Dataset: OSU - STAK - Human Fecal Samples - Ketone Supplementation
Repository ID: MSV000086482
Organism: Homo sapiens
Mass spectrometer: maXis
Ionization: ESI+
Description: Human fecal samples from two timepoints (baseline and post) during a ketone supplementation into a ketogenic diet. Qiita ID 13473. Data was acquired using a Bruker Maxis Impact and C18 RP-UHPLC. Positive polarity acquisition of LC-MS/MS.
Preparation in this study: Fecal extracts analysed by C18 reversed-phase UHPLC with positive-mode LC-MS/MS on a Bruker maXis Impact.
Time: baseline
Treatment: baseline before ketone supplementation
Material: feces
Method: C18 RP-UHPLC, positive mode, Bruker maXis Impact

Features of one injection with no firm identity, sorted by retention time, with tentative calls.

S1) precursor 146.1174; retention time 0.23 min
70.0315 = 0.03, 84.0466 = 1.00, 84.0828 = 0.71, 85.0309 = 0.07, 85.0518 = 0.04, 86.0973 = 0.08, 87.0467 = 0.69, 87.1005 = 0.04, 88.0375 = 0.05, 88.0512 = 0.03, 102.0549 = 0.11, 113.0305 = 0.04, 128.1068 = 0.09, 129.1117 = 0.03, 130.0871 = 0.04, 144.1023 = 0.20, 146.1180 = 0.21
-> Ion formula C7H16NO2+; adduct and structure open. This scan alone may not settle the call. Some main peaks are unassigned, so the spectrum may be mixed.

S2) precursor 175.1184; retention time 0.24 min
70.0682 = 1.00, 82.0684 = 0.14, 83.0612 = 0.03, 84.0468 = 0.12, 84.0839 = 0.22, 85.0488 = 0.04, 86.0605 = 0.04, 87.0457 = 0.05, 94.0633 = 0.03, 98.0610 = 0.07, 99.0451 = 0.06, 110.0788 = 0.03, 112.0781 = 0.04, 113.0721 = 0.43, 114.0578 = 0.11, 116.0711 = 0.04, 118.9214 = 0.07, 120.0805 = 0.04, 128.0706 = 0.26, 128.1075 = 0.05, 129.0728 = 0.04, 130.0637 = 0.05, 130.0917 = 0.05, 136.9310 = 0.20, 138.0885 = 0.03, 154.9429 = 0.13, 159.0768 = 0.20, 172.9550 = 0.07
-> Ion formula C6H15N4O2+; adduct and structure open. This scan alone may not settle the call. Some main peaks are unassigned, so the spectrum may be mixed.

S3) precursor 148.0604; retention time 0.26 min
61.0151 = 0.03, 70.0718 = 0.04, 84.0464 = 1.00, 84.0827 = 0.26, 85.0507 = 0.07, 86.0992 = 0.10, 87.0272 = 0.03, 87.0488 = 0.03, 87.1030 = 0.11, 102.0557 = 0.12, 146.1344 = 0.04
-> Ion formula C5H10NO4+; adduct and structure open. This scan alone may not settle the call. Some main peaks are unassigned, so the spectrum may be mixed.

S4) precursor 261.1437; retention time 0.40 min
84.0479 = 0.06, 84.0829 = 0.23, 86.0972 = 0.59 C5H12N+ (loss of C6H9NO5), 87.0328 = 0.08, 88.0395 = 0.05 C3H6NO2+ (loss of C8H15NO3), 94.0676 = 0.06, 98.0968 = 0.12 C6H12N+ (loss of C5H9NO5), 100.0221 = 0.07, 102.0581 = 0.08, 114.0530 = 0.06, 123.0436 = 0.05 C7H7O2+ (loss of C4H14N2O3), 124.1139 = 0.07, 126.0551 = 0.11 C6H8NO2+ (loss of C5H13NO3), 128.1070 = 0.14 C7H14NO+ (loss of C4H7NO4), 130.0516 = 0.06, 131.0586 = 0.27, 131.0812 = 0.11 C5H11N2O2+ (loss of C6H10O3), 136.0394 = 0.07 C7H6NO2+ (loss of C4H15NO3), 140.0730 = 0.07, 146.0259 = 0.14, 148.0599 = 0.10 C5H10NO4+ (loss of C6H11NO), 149.0653 = 0.07, 175.1192 = 0.05, 182.1171 = 0.25 C10H16NO2+ (loss of CH5NO3), 200.1271 = 1.00 C10H18NO3+ (loss of CH3NO2), 228.1211 = 0.20, 246.1375 = 0.10
-> Best ion formula, uncertain: C11H21N2O5+.

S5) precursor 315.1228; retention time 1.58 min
105.0344 = 0.35 C7H5O+ benzoyl, 129.1033 = 0.05, 149.0592 = 1.00 C9H9O2+ (loss of C9H10O3), 150.0620 = 0.11
-> Likely Diethylene glycol dibenzoate, O=C(OCCOCCOC(=O)c1ccccc1)c1ccccc1 (C18H18O5, [M+H]+).
Candidates for C18H18O5 [M+H]+, with the chance of each: Diethylene glycol dibenzoate, O=C(OCCOCCOC(=O)c1ccccc1)c1ccccc1: 84%; something else: 16%

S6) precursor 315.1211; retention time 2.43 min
84.0804 = 0.06, 86.0990 = 0.05, 105.0339 = 0.32 C7H5O+ benzoyl, 106.0351 = 0.04, 149.0595 = 1.00 C9H9O2+ (loss of C9H10O3), 150.0629 = 0.11, 159.1116 = 0.04
-> Likely Diethylene glycol dibenzoate, O=C(OCCOCCOC(=O)c1ccccc1)c1ccccc1 (C18H18O5, [M+H]+).
Candidates for C18H18O5 [M+H]+, with the chance of each: Diethylene glycol dibenzoate, O=C(OCCOCCOC(=O)c1ccccc1)c1ccccc1: 84%; something else: 16%

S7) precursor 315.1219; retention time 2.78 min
83.0608 = 0.05, 84.0837 = 0.09, 105.0339 = 0.32 C7H5O+, 114.0637 = 0.05, 120.0835 = 0.05, 129.1025 = 0.07, 149.0591 = 1.00 C9H9O2+ (loss of C9H10O3), 150.0633 = 0.15, 186.1248 = 0.06
-> [M+H]+ of C18H18O5; best candidate, uncertain: Diethylene glycol dibenzoate, O=C(OCCOCCOC(=O)c1ccccc1)c1ccccc1. This scan alone may not settle the call.
Candidates for C18H18O5 [M+H]+, with the chance of each: Diethylene glycol dibenzoate, O=C(OCCOCCOC(=O)c1ccccc1)c1ccccc1: 62%; something else: 38%

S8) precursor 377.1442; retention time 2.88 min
84.0817 = 0.14 C5H10N+, 110.0732 = 0.06, 119.0490 = 0.05 C8H7O+, 120.0803 = 0.15 C8H10N+, 129.1034 = 0.13, 130.0650 = 0.07 C9H8N+, 130.0898 = 0.04, 136.0730 = 0.05, 149.0594 = 0.07 C9H9O2+, 172.0864 = 0.15 C10H10N3+, 173.0928 = 0.04 C7H13N2O3+, 177.1040 = 0.07, 189.1006 = 0.04 C11H13N2O+ (loss of C6H8N2O5), 195.0842 = 0.06, 198.0651 = 0.09 C11H8N3O+ (loss of C6H13NO5), 200.0815 = 0.05 C11H10N3O+ (loss of C6H11NO5), 216.0759 = 0.08 C11H10N3O2+ (loss of C6H11NO4), 227.0661 = 0.04 C9H11N2O5+ (loss of C8H10N2O), 235.1076 = 0.04, 243.0865 = 1.00, 244.0909 = 0.13, 280.1623 = 0.04, 283.0711 = 0.04 C15H11N2O4+ (loss of C2H10N2O2), 359.1463 = 0.05, 377.1462 = 0.33 C17H21N4O6+ precursor
-> Likely Riboflavin, Cc1cc2nc3c(=O)[nH]c(=O)nc-3n(CC(O)C(O)C(O)CO)c2cc1C (C17H20N4O6, [M+H]+). Likely class: Pteridines and derivatives.
Candidates for C17H20N4O6 [M+H]+, with the chance of each: Riboflavin, Cc1cc2nc3c(=O)[nH]c(=O)nc-3n(CC(O)C(O)C(O)CO)c2cc1C: 79%; Cc1cc2nc3[nH]c(=O)n(CC(O)C(O)C(O)CO)c(=O)c3nc2cc1C: 7%; Cc1cc2nc(-c3nnco3)c(=O)n(CC(O)C(O)C(O)CO)c2cc1C: 5%; something else: 9%

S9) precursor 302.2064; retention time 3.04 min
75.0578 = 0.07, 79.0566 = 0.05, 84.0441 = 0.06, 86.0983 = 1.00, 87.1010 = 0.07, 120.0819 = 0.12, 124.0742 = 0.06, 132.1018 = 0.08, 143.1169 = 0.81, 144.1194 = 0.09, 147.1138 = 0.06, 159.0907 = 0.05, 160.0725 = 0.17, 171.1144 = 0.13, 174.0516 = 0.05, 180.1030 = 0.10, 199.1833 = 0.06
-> Best ion formula, uncertain: C14H28N3O4+. This scan alone may not settle the call.

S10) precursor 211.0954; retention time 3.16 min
68.9997 = 0.04, 91.0564 = 0.02, 93.0732 = 0.02, 95.0496 = 0.06 C6H7O+ (loss of C5H8O3), 103.0563 = 0.03, 121.0654 = 0.09 C8H9O+ (loss of C3H6O3), 123.0441 = 1.00 C7H7O2+ (loss of C4H8O2), 124.0467 = 0.06, 137.0603 = 0.04, 149.0590 = 0.44 C9H9O2+ (loss of C2H6O2), 150.0625 = 0.06, 165.0902 = 0.10 C10H13O2+ (loss of CH2O2), 175.0732 = 0.03, 193.0845 = 0.02
-> [M+H]+ of C11H14O4; best candidate, uncertain: O=C(O)CCCCc1cc(O)cc(O)c1.
Candidates for C11H14O4 [M+H]+, with the chance of each: O=C(O)CCCCc1cc(O)cc(O)c1: 59%; 5-34DiHydroxyPhenylValeric acid, O=C(O)CCCCc1ccc(O)c(O)c1: 6%; something else: 35%

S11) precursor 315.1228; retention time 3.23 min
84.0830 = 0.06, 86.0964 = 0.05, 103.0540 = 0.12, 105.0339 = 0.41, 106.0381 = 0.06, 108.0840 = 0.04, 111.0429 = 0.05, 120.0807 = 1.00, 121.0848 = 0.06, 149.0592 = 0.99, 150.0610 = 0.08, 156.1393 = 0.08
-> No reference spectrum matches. No formula scored well. Fragments with one fitting formula: 120.0807 C8H10N+, 103.0540 C8H7+.

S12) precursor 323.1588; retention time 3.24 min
84.0839 = 0.02, 120.0825 = 0.02, 124.0752 = 0.22 C7H10NO+ (loss of C9H13NO4), 136.0756 = 0.41 C8H10NO+ (loss of C8H13NO4), 137.0767 = 0.04, 138.0918 = 0.04, 164.0697 = 1.00 C9H10NO2+ (loss of C7H13NO3), 165.0727 = 0.11, 166.0845 = 0.02, 180.1013 = 0.05 C10H14NO2+ (loss of C6H9NO3), 182.0812 = 0.12 C9H12NO3+ (loss of C7H11NO2), 184.0998 = 0.02, 193.0427 = 0.02
-> Best ion formula, uncertain: C16H23N2O5+.

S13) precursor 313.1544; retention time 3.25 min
103.0565 = 0.05, 105.0339 = 0.29 C7H5O+, 109.0998 = 0.04 C8H13+, 120.0805 = 0.86 C8H10N+ (loss of C10H11NO3), 149.0592 = 1.00 C9H9O2+ (loss of C9H12N2O), 150.0600 = 0.04, 156.1360 = 0.06, 180.0979 = 0.07
-> [M+H]+ of C18H20N2O3; a weak lead is Phe-Phe, NC(Cc1ccccc1)C(=O)NC(Cc1ccccc1)C(=O)O or something close to it. Likely class: Carboxylic acids and derivatives.
Candidates for C18H20N2O3 [M+H]+, with the chance of each: Phe-Phe, NC(Cc1ccccc1)C(=O)NC(Cc1ccccc1)C(=O)O: 63%; NC(Cc1ccccc1)C(=O)NCCOC(=O)c1ccccc1 (in silico): 4%; something else: 33%

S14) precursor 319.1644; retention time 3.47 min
120.0800 = 0.09 C8H10N+ (loss of C9H13NO4), 124.0737 = 0.10, 136.0738 = 0.15, 138.0901 = 0.19 C8H12NO+ (loss of C9H11NO3), 146.0593 = 0.09 C9H8NO+ (loss of C8H15NO3), 150.0920 = 0.09 C9H12NO+ (loss of C8H11NO3), 164.0698 = 0.14 C9H10NO2+ (loss of C8H13NO2), 176.1037 = 0.11, 180.1000 = 0.16 C10H14NO2+ (loss of C7H9NO2), 202.1209 = 0.15 C13H16NO+ (loss of C4H7NO3), 203.1187 = 0.08 C12H15N2O+ (loss of C5H8O3), 213.1048 = 0.10, 228.1222 = 0.10 C11H18NO4+ (loss of C6H5N), 229.1308 = 0.07, 231.1130 = 0.25 C13H15N2O2+ (loss of C4H8O2), 241.1058 = 0.08, 241.1332 = 0.16 C15H17N2O+ (loss of C2H6O3), 246.1357 = 1.00, 247.1411 = 0.37, 256.1335 = 0.14 C16H18NO2+ (loss of CH5NO2), 257.1638 = 0.55 C16H21N2O+ (loss of CH2O3), 258.1664 = 0.25, 273.1581 = 0.10 C16H21N2O2+ (loss of CH2O2), 283.1408 = 0.08 C17H19N2O2+ (loss of 2 H2O), 301.1516 = 0.29 C17H21N2O3+ (loss of H2O), 302.0374 = 0.08, 302.1548 = 0.08, 319.1669 = 0.17 C17H23N2O4+ precursor
-> Best ion formula, uncertain: C17H23N2O4+.

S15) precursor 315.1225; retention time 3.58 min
86.0981 = 0.07, 105.0347 = 0.27, 107.0497 = 0.21 C7H7O+, 133.0647 = 0.26 C9H9O+ (loss of C9H10O4), 145.0647 = 0.08 C10H9O+ (loss of C8H10O4), 149.0594 = 1.00 C9H9O2+ (loss of C9H10O3), 150.0630 = 0.06, 151.0726 = 0.04, 159.1180 = 0.03, 161.0590 = 0.16 C10H9O2+ (loss of C8H10O3), 179.0760 = 0.07, 180.0996 = 0.04, 187.0739 = 0.08 C12H11O2+ (loss of C6H8O3), 239.1026 = 0.04, 263.1060 = 0.07, 281.1238 = 0.08
-> Likely Diethylene glycol dibenzoate, O=C(OCCOCCOC(=O)c1ccccc1)c1ccccc1 (C18H18O5, [M+H]+). Likely class: Benzene and substituted derivatives.
Candidates for C18H18O5 [M+H]+, with the chance of each: Diethylene glycol dibenzoate, O=C(OCCOCCOC(=O)c1ccccc1)c1ccccc1: 87%; something else: 13%
